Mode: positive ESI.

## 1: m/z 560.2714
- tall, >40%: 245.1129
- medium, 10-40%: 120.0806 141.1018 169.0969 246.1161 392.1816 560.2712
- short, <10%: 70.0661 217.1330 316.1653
Peaks explained: 392.1816 C19H26N3O6+, 316.1653 C17H22N3O3+, 245.1129 C10H17N2O5+, 169.0969 C8H13N2O2+, 141.1018 C7H13N2O+, 120.0806 C8H10N+. [M+H]+ of C27H37N5O8; probably CC(N)C(=O)N1CCCC1C(=O)NC(Cc1ccccc1)C(=O)N1CCCC1C(=O)NC(CCC(=O)O)C(=O)O or a near isomer. Class: Polypeptides. tR 3.4 min.
Structure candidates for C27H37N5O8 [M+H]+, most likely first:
0.78 CC(N)C(=O)N1CCCC1C(=O)NC(Cc1ccccc1)C(=O)N1CCCC1C(=O)NC(CCC(=O)O)C(=O)O
0.22 something else

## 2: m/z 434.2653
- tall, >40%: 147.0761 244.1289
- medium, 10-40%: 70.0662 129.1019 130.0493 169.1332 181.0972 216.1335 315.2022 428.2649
Low-mass fragments fit 147.0761 C5H11N2O3+, 130.0493 C5H8NO3+. Candidate ion formulas, none certain: C23H36N3O5+ (82% of fragment height). tR 3.4 min.

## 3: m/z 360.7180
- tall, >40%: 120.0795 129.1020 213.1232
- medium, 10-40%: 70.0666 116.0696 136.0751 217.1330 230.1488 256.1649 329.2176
Low-mass fragments fit 116.0696 C5H10NO2+. tR 3.5 min.

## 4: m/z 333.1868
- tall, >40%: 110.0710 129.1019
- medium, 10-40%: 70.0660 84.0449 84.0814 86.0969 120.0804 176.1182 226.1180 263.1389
Low-mass fragments fit 120.0804 C8H10N+, 86.0969 C5H12N+, 84.0814 C5H10N+, 84.0449 C4H6NO+. Possible markers: 120.0804 (phenylalanine immonium), 86.0969 (leucine or isoleucine immonium), 84.0814 (lysine or pipecolate immonium). tR 3.5 min.

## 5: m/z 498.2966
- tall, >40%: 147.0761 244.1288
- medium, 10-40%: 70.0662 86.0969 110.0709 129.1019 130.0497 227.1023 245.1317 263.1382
Low-mass fragments fit 147.0761 C5H11N2O3+, 130.0497 C5H8NO3+, 86.0969 C5H12N+. Candidate ion formulas, none certain: C28H40N3O5+ (84% of fragment height). tR 3.5 min.

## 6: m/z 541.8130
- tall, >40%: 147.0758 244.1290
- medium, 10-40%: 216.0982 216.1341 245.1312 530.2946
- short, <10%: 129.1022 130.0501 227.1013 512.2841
Low-mass fragments fit 147.0758 C5H11N2O3+, 130.0501 C5H8NO3+, 129.1022 C6H13N2O+. tR 3.5 min.

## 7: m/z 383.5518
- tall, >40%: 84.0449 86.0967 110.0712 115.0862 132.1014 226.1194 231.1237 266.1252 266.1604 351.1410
Low-mass fragments fit 115.0862 C5H11N2O+, 86.0967 C5H12N+, 84.0449 C4H6NO+. Possible markers: 86.0967 (leucine or isoleucine immonium), 84.0449 (glutamate or glutamine fragment). tR 3.5 min.

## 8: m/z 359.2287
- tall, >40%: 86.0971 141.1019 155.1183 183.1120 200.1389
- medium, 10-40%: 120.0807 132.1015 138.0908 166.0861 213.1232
Fragment formulas: 200.1389 C9H18N3O2+, 155.1183 C8H15N2O+, 86.0971 C5H12N+. C16H31N4O5+; most likely C16H30N4O5 as [M+H]+. No structure assigned. Class: Polypeptides. tR 3.5 min.
Structure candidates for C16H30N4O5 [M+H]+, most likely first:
0.30 Asn-Leu-Leu, CC(C)CC(NC(=O)C(CC(C)C)NC(=O)C(N)CC(N)=O)C(=O)O
0.70 something else

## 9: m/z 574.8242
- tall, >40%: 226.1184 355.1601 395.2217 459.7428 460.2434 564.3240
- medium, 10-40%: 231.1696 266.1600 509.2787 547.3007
Unassigned. tR 3.5 min.

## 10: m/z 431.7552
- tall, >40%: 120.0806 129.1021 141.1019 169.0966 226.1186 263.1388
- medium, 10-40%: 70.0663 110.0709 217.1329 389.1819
Low-mass fragments fit 120.0806 C8H10N+, 110.0709 C5H8N3+. Possible markers: 120.0806 (phenylalanine immonium), 110.0709 (histidine immonium). tR 3.6 min.

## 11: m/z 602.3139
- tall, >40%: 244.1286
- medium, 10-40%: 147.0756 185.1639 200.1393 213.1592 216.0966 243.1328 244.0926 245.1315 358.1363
C25H44N7O10+; most likely C25H43N7O10 as [M+H]+. No structure assigned. tR 3.6 min.

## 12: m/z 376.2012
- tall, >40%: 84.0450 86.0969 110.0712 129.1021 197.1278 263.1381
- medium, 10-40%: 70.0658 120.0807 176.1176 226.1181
Low-mass fragments fit 120.0807 C8H10N+, 86.0969 C5H12N+, 84.0450 C4H6NO+, 70.0658 C4H8N+. Possible markers: 120.0807 (phenylalanine immonium), 86.0969 (leucine or isoleucine immonium), 84.0450 (glutamate or glutamine fragment). tR 3.6 min.

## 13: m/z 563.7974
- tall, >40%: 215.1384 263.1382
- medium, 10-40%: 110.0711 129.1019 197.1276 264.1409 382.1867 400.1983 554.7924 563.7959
Unassigned. tR 3.6 min.

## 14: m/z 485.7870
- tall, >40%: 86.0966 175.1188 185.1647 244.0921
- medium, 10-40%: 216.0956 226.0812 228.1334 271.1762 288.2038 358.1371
Low-mass fragments fit 86.0966 C5H12N+. Possible markers: 86.0966 (leucine or isoleucine immonium). tR 3.7 min.

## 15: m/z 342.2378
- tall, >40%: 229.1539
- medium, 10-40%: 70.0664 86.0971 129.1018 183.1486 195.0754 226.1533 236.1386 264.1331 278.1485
Fragments: 229.1539 C11H21N2O3+, 226.1533 C11H20N3O2+, 129.1018 C6H13N2O+, 86.0971 C5H12N+. [M+H]+ of C17H31N3O4; probably diprotin A, CCC(C)C(N)C(=O)N1CCCC1C(=O)NC(C(=O)O)C(C)CC or a near isomer. tR 3.7 min.

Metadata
Source given for the study: food metagenome
MS platform: maXis
Extract: ethanol
Material: food and beverage
Method: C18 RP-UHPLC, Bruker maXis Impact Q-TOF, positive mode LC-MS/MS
Data set: Global Foodomics dataset 3500
